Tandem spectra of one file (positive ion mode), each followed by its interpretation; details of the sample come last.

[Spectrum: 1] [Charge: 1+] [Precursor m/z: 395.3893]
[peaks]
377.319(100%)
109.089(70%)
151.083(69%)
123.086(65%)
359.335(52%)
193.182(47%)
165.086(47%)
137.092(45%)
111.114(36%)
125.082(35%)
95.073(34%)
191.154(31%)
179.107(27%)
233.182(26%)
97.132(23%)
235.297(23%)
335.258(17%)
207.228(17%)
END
Ion formula C26H51O2+; adduct and structure open. This scan alone may not settle the call. Some main peaks are unassigned, so the spectrum may be mixed. It comes off at 627 s.

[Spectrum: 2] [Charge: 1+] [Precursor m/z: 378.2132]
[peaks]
360.291(100%)
123.081(77%) (C8H11O+)
97.065(58%) (C6H9O+)
109.102(54%) (C8H13+)
99.045(51%) (C5H7O2+)
97.102(39%) (C7H13+)
123.117(37%) (C9H15+)
164.108(36%) (C10H14NO+)
138.091(34%)
360.257(32%)
290.251(30%)
95.086(30%) (C7H11+)
137.096(29%) (C9H13O+)
360.216(28%)
360.328(25%)
206.154(22%) (C13H20NO+ (loss of C4H12O7))
179.149(22%)
290.220(22%)
END
Tentative composition C17H32NO8+. The call may need more than this one scan. Confidence 0.63. It comes off at 628 s.

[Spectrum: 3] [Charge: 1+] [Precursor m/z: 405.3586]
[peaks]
133.086(100%)
195.123(46%) (C8H19O5+)
151.097(16%) (C6H15O4+)
177.113(16%)
107.071(10%) (C4H11O3+)
97.101(6%) (C7H13+)
111.117(4%) (C8H15+)
END
Likely formula C23H48O5 ([M+H]+, ion C23H49O5+). Likely class: Organooxygen compounds. Confidence 0.99. It comes off at 629 s.
Chance of each structure for C23H48O5 [M+H]+: 2-[2-[2-(2-pentadecoxyethoxy)ethoxy]ethoxy]ethanol, CCCCCCCCCCCCCCCOCCOCCOCCOCCO, p=0.30 | other, p=0.70

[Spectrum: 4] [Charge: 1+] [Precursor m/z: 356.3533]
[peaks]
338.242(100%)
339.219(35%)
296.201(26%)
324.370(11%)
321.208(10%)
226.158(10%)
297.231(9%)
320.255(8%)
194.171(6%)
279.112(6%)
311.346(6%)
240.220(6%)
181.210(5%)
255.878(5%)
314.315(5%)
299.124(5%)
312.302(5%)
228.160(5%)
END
Tentative composition C22H46NO2+. Some main peaks are unassigned, so the spectrum may be mixed. It comes off at 630 s.

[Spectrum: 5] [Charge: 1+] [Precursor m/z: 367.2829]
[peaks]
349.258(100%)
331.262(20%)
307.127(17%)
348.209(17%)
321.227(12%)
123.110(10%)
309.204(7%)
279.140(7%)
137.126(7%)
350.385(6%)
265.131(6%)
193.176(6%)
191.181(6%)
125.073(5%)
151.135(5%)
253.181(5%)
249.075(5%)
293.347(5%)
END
Ion formula C20H40NaO4+; adduct and structure open. This ion alone may not settle the call. Some main peaks are unassigned, so the spectrum may be mixed. It comes off at 634 s.

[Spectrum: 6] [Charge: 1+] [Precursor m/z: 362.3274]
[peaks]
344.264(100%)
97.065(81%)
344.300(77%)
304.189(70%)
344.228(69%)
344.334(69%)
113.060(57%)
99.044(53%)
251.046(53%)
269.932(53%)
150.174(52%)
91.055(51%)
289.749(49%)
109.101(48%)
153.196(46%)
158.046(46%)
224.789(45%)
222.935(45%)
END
Tentative composition C20H44NO4+. This scan alone may not settle the call. It comes off at 635 s.

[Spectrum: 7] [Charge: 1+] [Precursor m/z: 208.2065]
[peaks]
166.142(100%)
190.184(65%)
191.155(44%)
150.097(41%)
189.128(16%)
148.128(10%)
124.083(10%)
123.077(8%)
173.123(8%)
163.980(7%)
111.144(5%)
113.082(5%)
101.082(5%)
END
Tentative composition C14H26N+. This scan alone may not settle the call. Some main peaks are unassigned, so the spectrum may be mixed. It comes off at 636 s.

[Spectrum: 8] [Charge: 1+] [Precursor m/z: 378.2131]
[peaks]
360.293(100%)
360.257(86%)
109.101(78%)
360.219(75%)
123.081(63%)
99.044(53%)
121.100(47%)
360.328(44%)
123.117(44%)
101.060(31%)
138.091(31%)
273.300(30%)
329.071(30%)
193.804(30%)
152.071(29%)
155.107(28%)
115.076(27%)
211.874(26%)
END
By mass alone: 155.107 C9H15O2+, 123.117 C9H15+, 115.076 C6H11O2+, 109.101 C8H13+, 101.060 C5H9O2+. It comes off at 637 s.

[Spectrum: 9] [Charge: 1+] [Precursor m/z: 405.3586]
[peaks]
133.086(100%)
195.124(39%) (C8H19O5+)
151.097(14%) (C6H15O4+)
177.113(13%)
107.071(12%) (C4H11O3+)
97.102(7%) (C7H13+)
111.117(5%) (C8H15+)
109.102(5%) (C8H13+)
123.117(4%) (C9H15+)
END
Likely formula C23H48O5 ([M+H]+, ion C23H49O5+). Confidence 0.98. It comes off at 638 s.
Chance of each structure for C23H48O5 [M+H]+: 2-[2-[2-(2-pentadecoxyethoxy)ethoxy]ethoxy]ethanol, CCCCCCCCCCCCCCCOCCOCCOCCOCCO, p=0.30 | other, p=0.70

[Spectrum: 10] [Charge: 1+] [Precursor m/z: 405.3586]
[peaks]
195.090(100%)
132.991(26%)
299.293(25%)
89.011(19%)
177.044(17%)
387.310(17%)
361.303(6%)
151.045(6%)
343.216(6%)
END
Ion formula C23H49O5+; adduct and structure open. This scan alone may not settle the call. Some main peaks are unassigned, so the spectrum may be mixed. It comes off at 638 s.

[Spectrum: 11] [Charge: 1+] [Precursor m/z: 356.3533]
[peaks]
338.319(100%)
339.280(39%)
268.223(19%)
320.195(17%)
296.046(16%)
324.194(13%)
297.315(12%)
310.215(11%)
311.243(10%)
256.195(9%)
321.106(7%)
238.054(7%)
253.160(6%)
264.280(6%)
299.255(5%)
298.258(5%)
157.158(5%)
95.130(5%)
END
Tentative composition C22H46NO2+. It comes off at 639 s.

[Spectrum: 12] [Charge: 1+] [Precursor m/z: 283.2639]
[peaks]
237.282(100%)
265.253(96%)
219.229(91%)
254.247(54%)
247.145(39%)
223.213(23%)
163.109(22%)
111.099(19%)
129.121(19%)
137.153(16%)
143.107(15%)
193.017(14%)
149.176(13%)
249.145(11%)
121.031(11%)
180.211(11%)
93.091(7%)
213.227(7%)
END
Tentative composition C18H35O2+. Some main peaks are unassigned, so the spectrum may be mixed. It comes off at 640 s.

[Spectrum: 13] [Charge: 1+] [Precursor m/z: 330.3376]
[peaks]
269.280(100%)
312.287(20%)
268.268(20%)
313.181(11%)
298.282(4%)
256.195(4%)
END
Tentative composition C20H44NO2+. Some main peaks are unassigned, so the spectrum may be mixed. It comes off at 641 s.

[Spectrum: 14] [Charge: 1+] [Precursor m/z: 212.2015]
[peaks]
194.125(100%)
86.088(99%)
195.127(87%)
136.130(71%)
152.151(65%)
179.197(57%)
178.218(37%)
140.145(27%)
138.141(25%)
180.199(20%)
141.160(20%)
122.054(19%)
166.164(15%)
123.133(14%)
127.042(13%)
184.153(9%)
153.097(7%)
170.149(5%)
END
Tentative composition C13H26NO+. Some main peaks are unassigned, so the spectrum may be mixed. It comes off at 641 s.

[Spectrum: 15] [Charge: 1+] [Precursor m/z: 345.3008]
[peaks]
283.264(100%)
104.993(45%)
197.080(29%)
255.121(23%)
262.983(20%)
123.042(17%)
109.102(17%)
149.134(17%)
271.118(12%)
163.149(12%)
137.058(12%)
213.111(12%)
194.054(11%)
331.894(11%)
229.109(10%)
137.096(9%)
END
Likely formula C20H40O4 ([M+H]+, ion C20H41O4+). It comes off at 642 s.

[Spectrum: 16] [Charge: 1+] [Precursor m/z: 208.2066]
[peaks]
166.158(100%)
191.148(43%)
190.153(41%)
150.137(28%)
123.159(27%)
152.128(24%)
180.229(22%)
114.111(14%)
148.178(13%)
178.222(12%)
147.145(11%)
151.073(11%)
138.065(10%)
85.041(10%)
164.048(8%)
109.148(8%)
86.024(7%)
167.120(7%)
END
Tentative composition C14H26N+. This scan alone may not settle the call. Some main peaks are unassigned, so the spectrum may be mixed. It comes off at 645 s.

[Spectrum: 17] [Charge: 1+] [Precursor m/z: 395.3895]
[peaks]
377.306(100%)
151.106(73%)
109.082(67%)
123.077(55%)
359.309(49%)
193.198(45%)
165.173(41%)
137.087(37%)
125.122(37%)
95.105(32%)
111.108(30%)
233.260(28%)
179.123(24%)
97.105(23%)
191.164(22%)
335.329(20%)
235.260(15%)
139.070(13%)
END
Ion formula C26H51O2+; adduct and structure open. This scan alone may not settle the call. Some main peaks are unassigned, so the spectrum may be mixed. It comes off at 645 s.

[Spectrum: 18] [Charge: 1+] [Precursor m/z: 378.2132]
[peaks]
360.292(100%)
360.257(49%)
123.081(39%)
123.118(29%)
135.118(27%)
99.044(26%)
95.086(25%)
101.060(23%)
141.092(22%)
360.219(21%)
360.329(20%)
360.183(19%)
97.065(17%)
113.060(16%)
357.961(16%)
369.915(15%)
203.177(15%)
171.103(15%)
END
By mass alone: 171.103 C9H15O3+, 141.092 C8H13O2+, 135.118 C10H15+, 123.118 C9H15+, 123.081 C8H11O+, 113.060 C6H9O2+, 101.060 C5H9O2+, 99.044 C5H7O2+, 97.065 C6H9O+, 95.086 C7H11+. It comes off at 647 s.

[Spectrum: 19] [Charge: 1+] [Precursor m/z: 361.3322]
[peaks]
151.097(100%) (C6H15O4+)
133.087(60%)
107.071(11%) (C4H11O3+)
97.102(6%) (C7H13+)
END
[M+H]+ of C21H44O4; a weak lead is 2-[2-(2-pentadecoxyethoxy)ethoxy]ethanol, CCCCCCCCCCCCCCCOCCOCCOCCO or something close to it. Confidence 0.52. It comes off at 649 s.
Chance of each structure for C21H44O4 [M+H]+: 2-[2-(2-pentadecoxyethoxy)ethoxy]ethanol, CCCCCCCCCCCCCCCOCCOCCOCCO, p=0.31 | other, p=0.69

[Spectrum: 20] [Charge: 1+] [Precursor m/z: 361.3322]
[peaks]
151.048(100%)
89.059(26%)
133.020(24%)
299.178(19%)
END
Ion formula C21H45O4+; adduct and structure open. This scan alone may not settle the call. Some main peaks are unassigned, so the spectrum may be mixed. It comes off at 649 s.

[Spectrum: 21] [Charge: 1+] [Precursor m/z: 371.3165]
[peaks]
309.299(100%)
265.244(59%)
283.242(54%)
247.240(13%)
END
Tentative composition C22H43O4+. It comes off at 649 s.

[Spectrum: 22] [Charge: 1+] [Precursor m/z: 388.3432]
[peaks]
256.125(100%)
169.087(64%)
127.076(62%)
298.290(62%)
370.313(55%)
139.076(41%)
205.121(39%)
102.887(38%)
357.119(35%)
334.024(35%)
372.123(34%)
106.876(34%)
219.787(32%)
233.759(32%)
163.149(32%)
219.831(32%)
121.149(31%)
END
Ion formula C22H46NO4+; adduct and structure open. This scan alone may not settle the call. It comes off at 651 s.

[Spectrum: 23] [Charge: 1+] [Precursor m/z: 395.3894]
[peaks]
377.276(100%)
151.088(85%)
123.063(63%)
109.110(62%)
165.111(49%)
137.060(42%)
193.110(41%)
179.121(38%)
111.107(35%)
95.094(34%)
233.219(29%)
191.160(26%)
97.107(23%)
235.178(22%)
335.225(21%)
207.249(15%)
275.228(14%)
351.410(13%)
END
Ion formula C26H51O2+; adduct and structure open. This scan alone may not settle the call. Some main peaks are unassigned, so the spectrum may be mixed. It comes off at 654 s.

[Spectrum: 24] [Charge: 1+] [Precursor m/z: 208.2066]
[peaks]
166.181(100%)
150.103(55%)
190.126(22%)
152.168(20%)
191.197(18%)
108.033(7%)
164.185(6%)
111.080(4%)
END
Tentative composition C14H26N+. Some main peaks are unassigned, so the spectrum may be mixed. It comes off at 654 s.

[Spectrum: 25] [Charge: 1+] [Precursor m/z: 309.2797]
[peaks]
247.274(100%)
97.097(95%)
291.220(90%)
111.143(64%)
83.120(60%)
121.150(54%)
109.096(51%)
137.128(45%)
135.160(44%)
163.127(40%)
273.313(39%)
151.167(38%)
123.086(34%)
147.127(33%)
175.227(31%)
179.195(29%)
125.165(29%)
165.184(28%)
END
Tentative composition C20H37O2+. Some main peaks are unassigned, so the spectrum may be mixed. It comes off at 656 s.

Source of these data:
Organism or sample type: Homo sapiens
MS platform: LTQ Orbitrap Velos
Preparation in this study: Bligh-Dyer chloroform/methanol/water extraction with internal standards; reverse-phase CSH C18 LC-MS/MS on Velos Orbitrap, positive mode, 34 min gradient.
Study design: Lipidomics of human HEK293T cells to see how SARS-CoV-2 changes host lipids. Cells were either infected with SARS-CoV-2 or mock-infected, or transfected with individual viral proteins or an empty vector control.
Sample: material: cells; strain: HEK293T-ACE2; time: 24 h; treatment: SARS-CoV-2 infection (USA-WA1/2020)
Project: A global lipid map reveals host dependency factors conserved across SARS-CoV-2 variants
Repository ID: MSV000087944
